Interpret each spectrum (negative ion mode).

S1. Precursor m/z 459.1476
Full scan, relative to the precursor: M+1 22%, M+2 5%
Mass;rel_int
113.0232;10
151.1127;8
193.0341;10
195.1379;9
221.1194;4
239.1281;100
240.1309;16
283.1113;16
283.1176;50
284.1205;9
Ion formula probably C20H27O12-. This scan alone may not settle the call. It comes off at 235 s. Collision energy 15.
Peaks: 283.1176 C14H19O6- | 239.1281 C13H19O4- | 195.1379 C12H19O2- | 193.0341 C6H9O7- | 151.1127 C10H15O- | 113.0232 C5H5O3-

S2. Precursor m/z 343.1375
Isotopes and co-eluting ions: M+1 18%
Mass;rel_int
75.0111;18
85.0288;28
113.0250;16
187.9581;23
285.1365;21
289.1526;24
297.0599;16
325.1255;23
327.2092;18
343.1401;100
Ion formula probably C16H23O8-. This scan alone may not settle the call. It comes off at 234 s. Collision energy 15.

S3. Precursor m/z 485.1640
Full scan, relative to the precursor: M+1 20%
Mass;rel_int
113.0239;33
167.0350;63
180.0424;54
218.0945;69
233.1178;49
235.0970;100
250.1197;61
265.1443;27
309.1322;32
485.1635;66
Ion C22H29O12-, likely [M-H]- of C22H30O12; structure open. It comes off at 264 s. Collision energy 15.
Peaks: 485.1635 C22H29O12- precursor | 309.1322 C16H21O6- | 265.1443 C15H21O4- | 235.0970 C13H15O4- | 233.1178 C14H17O3- | 167.0350 C8H7O4- | 113.0239 C5H5O3-

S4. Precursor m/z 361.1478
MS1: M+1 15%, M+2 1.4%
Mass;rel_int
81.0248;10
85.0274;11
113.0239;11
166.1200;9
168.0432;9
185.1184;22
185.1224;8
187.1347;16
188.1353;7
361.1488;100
Ion formula probably C16H25O9-. This scan alone may not settle the call. It comes off at 231 s. Collision energy 15.

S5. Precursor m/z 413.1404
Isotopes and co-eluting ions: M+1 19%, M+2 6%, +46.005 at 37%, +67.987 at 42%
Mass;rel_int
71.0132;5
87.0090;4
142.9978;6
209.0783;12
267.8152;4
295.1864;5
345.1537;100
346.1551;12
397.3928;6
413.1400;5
Ion formula probably C17H26NaO10-. This ion alone may not settle the call. It comes off at 256 s. Collision energy 15.
Peaks: 413.1400 C17H26NaO10- precursor | 209.0783 C9H14NaO4- | 142.9978 C5H3O5- | 87.0090 C3H3O3- | 71.0132 C3H3O2-

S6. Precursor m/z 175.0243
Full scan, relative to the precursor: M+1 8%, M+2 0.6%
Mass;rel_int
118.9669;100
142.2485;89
Ion formula probably C6H7O6-. This scan alone may not settle the call. Some main peaks are unassigned, so the spectrum may be mixed. It comes off at 245 s. Collision energy 15.

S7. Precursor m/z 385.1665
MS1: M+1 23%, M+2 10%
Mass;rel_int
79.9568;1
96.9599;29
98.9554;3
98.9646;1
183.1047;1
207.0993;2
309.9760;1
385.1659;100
Ion formula probably C19H29O6S-. Class: Steroids and steroid derivatives. This scan alone may not settle the call. It comes off at 238 s. Collision energy 15.
Chance of each structure for C19H30O6S [M-H]-: CC12CCC(OS(=O)(=O)O)CC1=CCC1C2CCC2(C)C(O)C(O)CC12: 8% | 11-beta-Hydroxyandrosterone-3-sulfate, CC12CC(O)C3C(CCC4CC(OS(=O)(=O)O)CCC43C)C1CCC2=O: 7% | something else: 85%
Peaks: 385.1659 C19H29O6S- precursor | 96.9599 HO4S-

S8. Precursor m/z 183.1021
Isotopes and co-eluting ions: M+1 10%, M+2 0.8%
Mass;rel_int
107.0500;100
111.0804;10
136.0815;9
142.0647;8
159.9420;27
Ion C10H15O3-, likely [M-H]- of C10H16O3; structure open. It comes off at 245 s. Collision energy 15.
Peaks: 111.0804 C7H11O- (C3H4O2 lost) | 107.0500 C7H7O- (C3H8O2 lost)

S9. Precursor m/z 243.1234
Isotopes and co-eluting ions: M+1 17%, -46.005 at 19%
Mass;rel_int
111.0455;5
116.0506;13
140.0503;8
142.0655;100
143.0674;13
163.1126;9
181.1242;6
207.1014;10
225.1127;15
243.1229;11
Ion formula C12H19O5-; adduct and structure open. This scan alone may not settle the call. Some main peaks are unassigned, so the spectrum may be mixed. It comes off at 229 s. Collision energy 15.

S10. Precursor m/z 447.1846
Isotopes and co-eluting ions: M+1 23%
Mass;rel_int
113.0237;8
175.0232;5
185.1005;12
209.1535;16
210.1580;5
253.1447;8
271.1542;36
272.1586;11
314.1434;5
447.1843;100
Precursor loses C6H8O6 to 271.1542. It comes off at 260 s. Collision energy 15.

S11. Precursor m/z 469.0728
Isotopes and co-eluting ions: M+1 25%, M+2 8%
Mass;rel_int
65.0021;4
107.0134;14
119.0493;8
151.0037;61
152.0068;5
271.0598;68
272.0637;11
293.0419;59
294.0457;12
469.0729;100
Ion formula probably C21H18NaO11-. This ion alone may not settle the call. It comes off at 253 s. Collision energy 15.
Peaks: 469.0729 C21H18NaO11- precursor | 293.0419 C15H10NaO5-

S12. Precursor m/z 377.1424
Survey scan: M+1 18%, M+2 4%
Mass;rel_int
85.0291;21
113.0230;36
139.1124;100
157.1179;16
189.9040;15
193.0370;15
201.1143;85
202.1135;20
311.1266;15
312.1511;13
Ion formula probably C16H25O10-. This ion alone may not settle the call. It comes off at 242 s. Collision energy 15.
Peaks: 201.1143 C10H17O4- | 193.0370 C6H9O7- | 139.1124 C9H15O- | 85.0291 C4H5O2-

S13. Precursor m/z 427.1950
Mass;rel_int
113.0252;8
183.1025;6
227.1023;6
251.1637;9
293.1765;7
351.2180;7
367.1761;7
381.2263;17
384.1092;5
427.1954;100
Precursor loses C2H4O2 to 367.1761, C6H8O6 to 251.1637. The spectrum may be mixed. It comes off at 228 s. Collision energy 15.

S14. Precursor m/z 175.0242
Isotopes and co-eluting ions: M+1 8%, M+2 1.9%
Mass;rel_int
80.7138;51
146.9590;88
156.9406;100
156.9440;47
Ion formula probably C6H7O6-. Possibly formed in the source. Some main peaks are unassigned, so the spectrum may be mixed. It comes off at 237 s. Collision energy 15.

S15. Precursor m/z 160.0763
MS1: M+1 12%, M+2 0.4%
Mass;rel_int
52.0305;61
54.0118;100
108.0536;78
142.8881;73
Ion formula probably C10H10NO-. It comes off at 250 s. Collision energy 15.

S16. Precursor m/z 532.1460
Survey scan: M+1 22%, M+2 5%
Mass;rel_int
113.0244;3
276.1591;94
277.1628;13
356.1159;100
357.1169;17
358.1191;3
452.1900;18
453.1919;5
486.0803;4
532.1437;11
Ion formula probably C22H30NO12S-. It comes off at 256 s. Collision energy 15.
Peaks: 532.1437 C22H30NO12S- precursor | 452.1900 C22H30NO9- (SO3 lost) | 276.1591 C16H22NO3-

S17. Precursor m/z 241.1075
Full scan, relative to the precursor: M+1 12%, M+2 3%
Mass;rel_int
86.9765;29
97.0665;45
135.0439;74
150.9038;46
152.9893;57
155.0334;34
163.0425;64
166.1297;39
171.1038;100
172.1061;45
Ion formula probably C12H17O5-. Some main peaks are unassigned, so the spectrum may be mixed. It comes off at 261 s. Collision energy 15.

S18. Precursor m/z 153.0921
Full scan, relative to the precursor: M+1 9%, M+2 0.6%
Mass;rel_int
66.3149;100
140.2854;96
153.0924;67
Ion formula C9H13O2-; adduct and structure open. Possibly formed in the source. Some main peaks are unassigned, so the spectrum may be mixed. It comes off at 225 s. Collision energy 15.

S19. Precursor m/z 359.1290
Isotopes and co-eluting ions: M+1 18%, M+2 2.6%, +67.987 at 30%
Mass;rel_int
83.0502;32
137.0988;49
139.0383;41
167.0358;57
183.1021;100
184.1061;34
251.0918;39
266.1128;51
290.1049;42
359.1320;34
No annotation. It comes off at 254 s. Collision energy 15.

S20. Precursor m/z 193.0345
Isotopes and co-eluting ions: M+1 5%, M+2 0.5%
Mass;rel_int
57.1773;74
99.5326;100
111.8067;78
Ion formula probably C6H9O7-. This scan alone may not settle the call. Some main peaks are unassigned, so the spectrum may be mixed. It comes off at 236 s. Collision energy 15.

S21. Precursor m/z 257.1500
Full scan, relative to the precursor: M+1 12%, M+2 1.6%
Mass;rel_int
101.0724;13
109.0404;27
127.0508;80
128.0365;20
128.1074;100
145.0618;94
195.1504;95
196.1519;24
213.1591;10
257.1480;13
[M-H]- of C12H22N2O4, probably Gln-C7:0, CCCCCCC(=O)NC(CCC(N)=O)C(=O)O. It comes off at 227 s. Collision energy 15.
Chance of each structure for C12H22N2O4 [M-H]-: Gln-C7:0, CCCCCCC(=O)NC(CCC(N)=O)C(=O)O: 73% | 4-methylhexanoylglutamine, CCC(C)CCC(=O)NC(CCC(N)=O)C(=O)O: 5% | something else: 22%
Peaks: 257.1480 C12H21N2O4- precursor | 195.1504 C11H19N2O- (CH2O3 lost) | 145.0618 C5H9N2O3- (piece *NC(CCC(N)=O)C(=O)O) | 128.1074 C7H14NO- (piece *NC(=O)CCCCCC) | 128.0365 C5H6NO3- (piece *C(CCC(N)=O)C(=O)O) | 127.0508 C5H7N2O2- | 109.0404 C5H5N2O- | 101.0724 C4H9N2O-

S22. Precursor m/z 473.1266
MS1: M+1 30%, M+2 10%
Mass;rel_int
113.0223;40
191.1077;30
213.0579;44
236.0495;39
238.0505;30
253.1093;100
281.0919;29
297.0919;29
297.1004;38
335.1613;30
Ion formula probably C18H24F3O11-. This ion alone may not settle the call. It comes off at 241 s. Collision energy 15.

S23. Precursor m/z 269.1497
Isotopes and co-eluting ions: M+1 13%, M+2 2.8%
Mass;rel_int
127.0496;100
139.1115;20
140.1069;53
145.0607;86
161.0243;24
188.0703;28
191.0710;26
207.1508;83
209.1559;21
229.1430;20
Ion C13H21N2O4-, likely [M-H]- of C13H22N2O4; structure open. This scan alone may not settle the call. It comes off at 225 s. Collision energy 15.
Peaks: 229.1430 C12H21O4- (CN2 lost) | 207.1508 C12H19N2O- (CH2O3 lost) | 191.0710 C11H11O3- (C2H10N2O lost) | 188.0703 C11H10NO2- (C2H11NO2 lost) | 145.0607 C5H9N2O3- | 140.1069 C8H14NO- | 139.1115 C9H15O-

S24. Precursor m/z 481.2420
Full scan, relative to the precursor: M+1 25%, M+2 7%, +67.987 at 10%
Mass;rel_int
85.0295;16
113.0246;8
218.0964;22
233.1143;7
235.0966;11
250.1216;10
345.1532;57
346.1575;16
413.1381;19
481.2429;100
Ion formula probably C25H37O9-. This spectrum alone may not be enough to confirm it. It comes off at 261 s. Collision energy 15.
Peaks: 481.2429 C25H37O9- precursor | 345.1532 C16H25O8- | 235.0966 C13H15O4- | 113.0246 C5H5O3- | 85.0295 C4H5O2-

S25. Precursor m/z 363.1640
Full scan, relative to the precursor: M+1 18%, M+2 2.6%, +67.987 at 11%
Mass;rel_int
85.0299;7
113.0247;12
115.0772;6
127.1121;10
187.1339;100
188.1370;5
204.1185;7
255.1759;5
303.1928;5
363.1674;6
Precursor loses C6H8O6 to 187.1339. It comes off at 244 s. Collision energy 15.

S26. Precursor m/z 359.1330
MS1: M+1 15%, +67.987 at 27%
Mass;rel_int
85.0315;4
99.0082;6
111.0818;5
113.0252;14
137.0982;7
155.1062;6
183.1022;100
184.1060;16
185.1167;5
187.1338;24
Ion formula probably C16H23O9-. This scan alone may not settle the call. It comes off at 244 s. Collision energy 15.
Peaks: 187.1338 C10H19O3- | 183.1022 C10H15O3- | 137.0982 C9H13O- | 113.0252 C5H5O3- | 111.0818 C7H11O- | 99.0082 C4H3O3-

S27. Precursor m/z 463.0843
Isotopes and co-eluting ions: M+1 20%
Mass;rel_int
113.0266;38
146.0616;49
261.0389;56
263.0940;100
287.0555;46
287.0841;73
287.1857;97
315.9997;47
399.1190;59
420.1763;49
Ion formula probably C21H19O12-. This scan alone may not settle the call. Some main peaks are unassigned, so the spectrum may be mixed. It comes off at 233 s. Collision energy 15.

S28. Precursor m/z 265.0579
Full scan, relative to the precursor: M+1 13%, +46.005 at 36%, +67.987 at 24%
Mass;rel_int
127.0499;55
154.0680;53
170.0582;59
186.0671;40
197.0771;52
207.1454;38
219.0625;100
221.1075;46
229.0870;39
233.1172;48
Ion formula probably C13H10N2NaO3-. This ion alone may not settle the call. Some main peaks are unassigned, so the spectrum may be mixed. It comes off at 232 s. Collision energy 15.

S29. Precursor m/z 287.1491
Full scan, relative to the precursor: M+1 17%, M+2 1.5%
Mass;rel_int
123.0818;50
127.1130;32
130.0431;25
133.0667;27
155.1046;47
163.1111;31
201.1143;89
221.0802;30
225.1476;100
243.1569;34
Ion formula probably C14H23O6-. It comes off at 257 s. Collision energy 15.

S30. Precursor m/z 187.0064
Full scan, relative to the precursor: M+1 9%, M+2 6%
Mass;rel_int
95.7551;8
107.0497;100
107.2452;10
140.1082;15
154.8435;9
Ion C7H7O4S-, likely [M-H]- of C7H8O4S; structure open. It comes off at 228 s. Collision energy 15.
Chance of each structure for C7H8O4S [M-H]-: p-Cresol sulfate, Cc1ccc(OS(=O)(=O)O)cc1: 34% | o-cresol sulfate, Cc1ccccc1OS(=O)(=O)O: 4% | something else: 62%
Peaks: 107.0497 C7H7O- (SO3 lost)

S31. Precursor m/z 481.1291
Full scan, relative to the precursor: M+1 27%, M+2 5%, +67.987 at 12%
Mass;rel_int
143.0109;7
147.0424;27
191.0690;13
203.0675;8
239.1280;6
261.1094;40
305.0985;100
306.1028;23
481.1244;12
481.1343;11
Ion formula probably C20H26NaO12-. This ion alone may not settle the call. It comes off at 235 s. Collision energy 15.
Peaks: 481.1343 C20H26NaO12- precursor | 305.0985 C14H18NaO6- | 261.1094 C13H18NaO4- | 203.0675 C10H12NaO3- | 191.0690 C9H12NaO3- | 147.0424 C7H8NaO2- | 143.0109 C7H4NaO2-

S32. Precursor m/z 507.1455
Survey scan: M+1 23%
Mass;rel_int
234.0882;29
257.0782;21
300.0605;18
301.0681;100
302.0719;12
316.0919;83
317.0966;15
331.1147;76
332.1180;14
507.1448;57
Ion C22H28NaO12-, likely [M+Na-2H]- of C22H30O12; structure open. This ion alone may not settle the call. It comes off at 265 s. Collision energy 15.
Peaks: 507.1448 C22H28NaO12- precursor | 331.1147 C16H20NaO6- | 301.0681 C14H14NaO6- | 257.0782 C13H14NaO4-

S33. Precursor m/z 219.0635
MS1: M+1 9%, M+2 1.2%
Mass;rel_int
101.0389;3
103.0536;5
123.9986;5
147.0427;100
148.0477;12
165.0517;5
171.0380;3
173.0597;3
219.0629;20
Ion C10H12NaO4-, likely [M+Na-2H]- of C10H14O4; structure open. This ion alone may not settle the call. It comes off at 224 s. Collision energy 15.
Peaks: 219.0629 C10H12NaO4- precursor | 147.0427 C7H8NaO2- (C3H4O2 lost)

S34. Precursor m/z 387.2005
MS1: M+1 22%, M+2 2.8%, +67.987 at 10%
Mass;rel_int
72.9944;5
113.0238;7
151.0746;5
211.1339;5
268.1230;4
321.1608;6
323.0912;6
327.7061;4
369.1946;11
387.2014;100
Ion formula probably C19H31O8-. This scan alone may not settle the call. It comes off at 227 s. Collision energy 15.

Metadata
Instrument: Waters SYNAPT G2-S
